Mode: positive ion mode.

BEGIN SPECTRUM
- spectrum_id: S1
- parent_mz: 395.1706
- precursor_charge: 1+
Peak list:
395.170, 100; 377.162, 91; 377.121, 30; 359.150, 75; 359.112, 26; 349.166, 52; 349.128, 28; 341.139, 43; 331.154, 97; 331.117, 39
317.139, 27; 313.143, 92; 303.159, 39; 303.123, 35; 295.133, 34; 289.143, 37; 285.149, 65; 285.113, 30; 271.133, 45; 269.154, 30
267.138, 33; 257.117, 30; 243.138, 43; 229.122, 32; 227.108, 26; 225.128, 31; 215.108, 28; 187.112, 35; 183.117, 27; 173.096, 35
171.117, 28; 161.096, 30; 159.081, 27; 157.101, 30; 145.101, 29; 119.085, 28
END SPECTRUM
By mass alone: 171.117 C13H15+, 119.085 C9H11+. RT 305 s.

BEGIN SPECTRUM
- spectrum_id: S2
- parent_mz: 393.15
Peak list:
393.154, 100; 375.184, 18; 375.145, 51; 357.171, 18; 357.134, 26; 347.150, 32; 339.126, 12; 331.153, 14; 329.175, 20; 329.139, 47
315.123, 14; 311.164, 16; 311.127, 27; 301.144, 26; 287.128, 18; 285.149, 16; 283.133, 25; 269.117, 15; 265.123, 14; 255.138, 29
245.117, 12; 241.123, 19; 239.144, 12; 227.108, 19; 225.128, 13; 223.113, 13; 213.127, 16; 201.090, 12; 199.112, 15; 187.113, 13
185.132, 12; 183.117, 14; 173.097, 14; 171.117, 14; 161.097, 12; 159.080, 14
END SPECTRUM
Probably not a sample metabolite as such: calcium adduct ion, CaC15H31NO6S+. (p = 0.52). RT 305 s.

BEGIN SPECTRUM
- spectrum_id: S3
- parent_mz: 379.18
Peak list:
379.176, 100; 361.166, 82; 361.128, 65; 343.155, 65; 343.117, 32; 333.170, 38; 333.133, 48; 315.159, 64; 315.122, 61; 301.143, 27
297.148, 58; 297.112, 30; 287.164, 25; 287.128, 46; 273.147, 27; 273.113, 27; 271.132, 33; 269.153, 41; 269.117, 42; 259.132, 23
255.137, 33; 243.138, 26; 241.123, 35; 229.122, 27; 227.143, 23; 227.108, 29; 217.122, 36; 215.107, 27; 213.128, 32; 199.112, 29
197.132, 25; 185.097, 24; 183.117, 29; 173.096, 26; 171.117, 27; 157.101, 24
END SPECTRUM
By mass alone: 171.117 C13H15+. RT 307 s.

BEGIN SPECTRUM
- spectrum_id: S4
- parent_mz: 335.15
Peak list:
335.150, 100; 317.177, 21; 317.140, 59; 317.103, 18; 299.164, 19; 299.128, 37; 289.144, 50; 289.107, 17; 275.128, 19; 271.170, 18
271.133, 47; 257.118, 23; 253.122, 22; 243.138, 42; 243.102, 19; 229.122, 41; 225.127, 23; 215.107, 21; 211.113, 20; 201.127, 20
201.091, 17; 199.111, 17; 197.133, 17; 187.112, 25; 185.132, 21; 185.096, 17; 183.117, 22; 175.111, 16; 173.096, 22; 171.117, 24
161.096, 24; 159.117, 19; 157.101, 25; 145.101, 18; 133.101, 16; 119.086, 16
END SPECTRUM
By mass alone: 171.117 C13H15+, 159.117 C12H15+, 119.086 C9H11+. RT 309 s.

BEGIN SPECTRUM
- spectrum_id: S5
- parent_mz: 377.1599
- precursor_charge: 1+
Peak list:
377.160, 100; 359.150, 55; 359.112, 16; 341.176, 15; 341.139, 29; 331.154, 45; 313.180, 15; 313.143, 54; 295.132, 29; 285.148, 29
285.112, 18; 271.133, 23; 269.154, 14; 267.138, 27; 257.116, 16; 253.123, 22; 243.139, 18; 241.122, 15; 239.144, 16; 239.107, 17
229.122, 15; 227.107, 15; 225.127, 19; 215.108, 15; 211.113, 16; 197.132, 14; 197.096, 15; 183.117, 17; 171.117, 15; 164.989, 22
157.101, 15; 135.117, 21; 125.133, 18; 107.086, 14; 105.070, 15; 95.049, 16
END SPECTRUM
By mass alone: 135.117 C10H15+, 125.133 C9H17+, 95.049 C6H7O+. RT 309 s.

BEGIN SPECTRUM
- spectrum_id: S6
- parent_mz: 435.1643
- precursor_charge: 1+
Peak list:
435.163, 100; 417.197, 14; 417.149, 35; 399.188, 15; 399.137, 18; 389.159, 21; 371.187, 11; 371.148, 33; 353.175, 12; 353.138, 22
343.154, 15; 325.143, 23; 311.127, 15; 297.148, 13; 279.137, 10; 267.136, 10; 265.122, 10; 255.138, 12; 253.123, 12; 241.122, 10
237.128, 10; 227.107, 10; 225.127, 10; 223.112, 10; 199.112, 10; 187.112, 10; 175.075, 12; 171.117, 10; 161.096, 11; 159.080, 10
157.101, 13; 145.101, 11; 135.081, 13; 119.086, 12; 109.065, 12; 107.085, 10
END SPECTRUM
By mass alone: 135.081 C9H11O+, 119.086 C9H11+, 109.065 C7H9O+. RT 309 s.

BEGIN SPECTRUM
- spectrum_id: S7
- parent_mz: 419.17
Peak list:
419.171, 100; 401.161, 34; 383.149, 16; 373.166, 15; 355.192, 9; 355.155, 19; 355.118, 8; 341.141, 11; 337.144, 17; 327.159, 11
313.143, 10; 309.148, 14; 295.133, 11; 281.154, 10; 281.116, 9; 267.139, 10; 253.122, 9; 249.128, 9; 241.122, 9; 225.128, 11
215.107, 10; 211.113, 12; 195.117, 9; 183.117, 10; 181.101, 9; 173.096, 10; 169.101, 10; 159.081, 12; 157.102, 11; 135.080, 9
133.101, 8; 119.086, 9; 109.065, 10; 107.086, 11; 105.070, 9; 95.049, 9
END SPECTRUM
By mass alone: 169.101 C13H13+, 109.065 C7H9O+, 107.086 C8H11+. RT 310 s.

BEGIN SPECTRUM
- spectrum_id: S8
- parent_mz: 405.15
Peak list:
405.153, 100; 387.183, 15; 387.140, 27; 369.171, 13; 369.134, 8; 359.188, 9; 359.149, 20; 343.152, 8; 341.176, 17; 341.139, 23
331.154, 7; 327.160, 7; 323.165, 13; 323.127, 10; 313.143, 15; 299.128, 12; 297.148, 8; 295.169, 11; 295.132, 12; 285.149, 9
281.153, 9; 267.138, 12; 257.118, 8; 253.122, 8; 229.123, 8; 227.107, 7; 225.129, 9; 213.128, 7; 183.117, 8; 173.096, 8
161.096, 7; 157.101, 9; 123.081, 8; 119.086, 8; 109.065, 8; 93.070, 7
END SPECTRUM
Likely metal adduct ion. (p = 0.74). RT 310 s.

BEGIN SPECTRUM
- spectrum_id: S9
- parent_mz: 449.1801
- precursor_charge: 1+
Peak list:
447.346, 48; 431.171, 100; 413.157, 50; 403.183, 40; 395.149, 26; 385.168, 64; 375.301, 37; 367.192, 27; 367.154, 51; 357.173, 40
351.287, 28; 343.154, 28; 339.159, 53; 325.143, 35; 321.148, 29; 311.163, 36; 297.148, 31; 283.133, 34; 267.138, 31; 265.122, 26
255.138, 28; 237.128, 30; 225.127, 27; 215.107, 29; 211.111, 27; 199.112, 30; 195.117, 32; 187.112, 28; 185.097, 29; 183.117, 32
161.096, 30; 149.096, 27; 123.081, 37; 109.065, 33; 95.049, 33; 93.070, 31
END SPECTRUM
By mass alone: 123.081 C8H11O+, 109.065 C7H9O+, 95.049 C6H7O+. RT 311 s.

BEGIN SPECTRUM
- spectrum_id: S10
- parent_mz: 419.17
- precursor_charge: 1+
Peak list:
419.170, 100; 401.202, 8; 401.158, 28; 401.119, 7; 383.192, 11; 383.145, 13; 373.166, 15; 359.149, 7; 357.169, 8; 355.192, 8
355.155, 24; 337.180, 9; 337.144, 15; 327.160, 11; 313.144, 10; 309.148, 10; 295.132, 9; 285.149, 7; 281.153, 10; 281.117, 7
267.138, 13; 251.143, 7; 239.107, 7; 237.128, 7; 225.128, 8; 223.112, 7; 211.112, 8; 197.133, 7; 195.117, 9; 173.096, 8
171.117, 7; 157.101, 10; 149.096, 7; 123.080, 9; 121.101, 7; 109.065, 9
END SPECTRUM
By mass alone: 171.117 C13H15+, 123.080 C8H11O+, 109.065 C7H9O+. RT 316 s.

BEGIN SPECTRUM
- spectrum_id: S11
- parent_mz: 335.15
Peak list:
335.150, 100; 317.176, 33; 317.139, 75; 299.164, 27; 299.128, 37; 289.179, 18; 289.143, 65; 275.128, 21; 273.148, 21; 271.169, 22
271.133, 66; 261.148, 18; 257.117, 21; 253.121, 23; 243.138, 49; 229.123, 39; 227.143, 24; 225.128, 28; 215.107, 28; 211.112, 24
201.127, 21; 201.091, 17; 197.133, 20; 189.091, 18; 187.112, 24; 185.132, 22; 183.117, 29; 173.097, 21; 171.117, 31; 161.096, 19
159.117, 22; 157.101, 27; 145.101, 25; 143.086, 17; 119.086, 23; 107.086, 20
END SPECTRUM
By mass alone: 171.117 C13H15+, 159.117 C12H15+, 119.086 C9H11+. RT 316 s.

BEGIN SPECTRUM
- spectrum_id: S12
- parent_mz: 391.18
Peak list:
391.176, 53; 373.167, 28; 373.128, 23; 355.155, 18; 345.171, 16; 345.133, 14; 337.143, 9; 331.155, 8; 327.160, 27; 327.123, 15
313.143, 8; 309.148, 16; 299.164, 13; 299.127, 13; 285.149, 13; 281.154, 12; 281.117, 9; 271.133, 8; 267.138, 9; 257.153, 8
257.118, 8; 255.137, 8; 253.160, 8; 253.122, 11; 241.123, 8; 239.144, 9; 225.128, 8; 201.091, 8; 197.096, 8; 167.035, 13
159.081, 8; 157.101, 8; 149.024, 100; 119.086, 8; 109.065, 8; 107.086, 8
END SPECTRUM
By mass alone: 119.086 C9H11+, 109.065 C7H9O+, 107.086 C8H11+. RT 319 s.

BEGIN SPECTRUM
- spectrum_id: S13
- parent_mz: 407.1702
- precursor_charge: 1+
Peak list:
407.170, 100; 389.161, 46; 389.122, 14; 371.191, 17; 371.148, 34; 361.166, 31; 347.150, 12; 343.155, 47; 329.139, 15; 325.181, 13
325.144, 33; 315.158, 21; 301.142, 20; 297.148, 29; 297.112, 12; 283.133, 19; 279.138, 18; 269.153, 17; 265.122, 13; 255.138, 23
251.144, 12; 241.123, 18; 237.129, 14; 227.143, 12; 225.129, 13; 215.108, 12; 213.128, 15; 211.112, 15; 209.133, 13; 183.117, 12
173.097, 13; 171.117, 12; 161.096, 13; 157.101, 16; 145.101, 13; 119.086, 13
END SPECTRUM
By mass alone: 171.117 C13H15+, 119.086 C9H11+. RT 321 s.

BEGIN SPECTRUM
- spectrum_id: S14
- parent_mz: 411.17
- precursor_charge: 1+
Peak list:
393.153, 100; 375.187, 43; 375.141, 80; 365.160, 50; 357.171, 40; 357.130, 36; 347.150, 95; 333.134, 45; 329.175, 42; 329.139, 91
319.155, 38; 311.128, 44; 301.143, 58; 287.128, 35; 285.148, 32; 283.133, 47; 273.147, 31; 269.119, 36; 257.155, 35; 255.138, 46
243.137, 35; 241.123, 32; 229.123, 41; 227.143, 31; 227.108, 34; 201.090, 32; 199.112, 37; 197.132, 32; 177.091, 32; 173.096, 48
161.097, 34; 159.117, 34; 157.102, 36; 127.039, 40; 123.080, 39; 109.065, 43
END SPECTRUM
Probably not a sample metabolite as such: calcium adduct ion, CaC16H34NO6Cl+. (p = 0.67). RT 324 s.

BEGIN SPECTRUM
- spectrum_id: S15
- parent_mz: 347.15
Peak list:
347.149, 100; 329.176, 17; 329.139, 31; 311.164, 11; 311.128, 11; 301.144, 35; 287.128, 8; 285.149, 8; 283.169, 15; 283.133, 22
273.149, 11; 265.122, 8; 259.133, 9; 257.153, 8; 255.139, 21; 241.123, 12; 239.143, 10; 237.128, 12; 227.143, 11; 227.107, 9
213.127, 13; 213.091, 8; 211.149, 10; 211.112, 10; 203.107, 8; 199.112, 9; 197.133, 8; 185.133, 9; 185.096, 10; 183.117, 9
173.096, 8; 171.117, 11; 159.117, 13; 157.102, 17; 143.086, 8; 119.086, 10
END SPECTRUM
By mass alone: 171.117 C13H15+, 159.117 C12H15+, 119.086 C9H11+. RT 326 s.

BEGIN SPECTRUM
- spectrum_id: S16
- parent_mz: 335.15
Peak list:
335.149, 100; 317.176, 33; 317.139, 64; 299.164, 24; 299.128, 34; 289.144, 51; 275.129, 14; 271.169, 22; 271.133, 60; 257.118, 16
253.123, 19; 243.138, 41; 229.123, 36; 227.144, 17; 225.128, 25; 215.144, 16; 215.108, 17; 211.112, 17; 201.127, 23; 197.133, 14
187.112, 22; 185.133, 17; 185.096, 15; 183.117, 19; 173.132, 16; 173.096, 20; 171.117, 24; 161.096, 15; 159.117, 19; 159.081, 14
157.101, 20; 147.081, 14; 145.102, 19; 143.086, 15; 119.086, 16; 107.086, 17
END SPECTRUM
By mass alone: 171.117 C13H15+, 159.117 C12H15+, 107.086 C8H11+. RT 330 s.

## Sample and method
Source given for the study: environmental samples
Mass spectrometer: Q Exactive
Extract: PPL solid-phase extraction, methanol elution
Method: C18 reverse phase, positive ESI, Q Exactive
Material: seawater dissolved organic matter
Dataset: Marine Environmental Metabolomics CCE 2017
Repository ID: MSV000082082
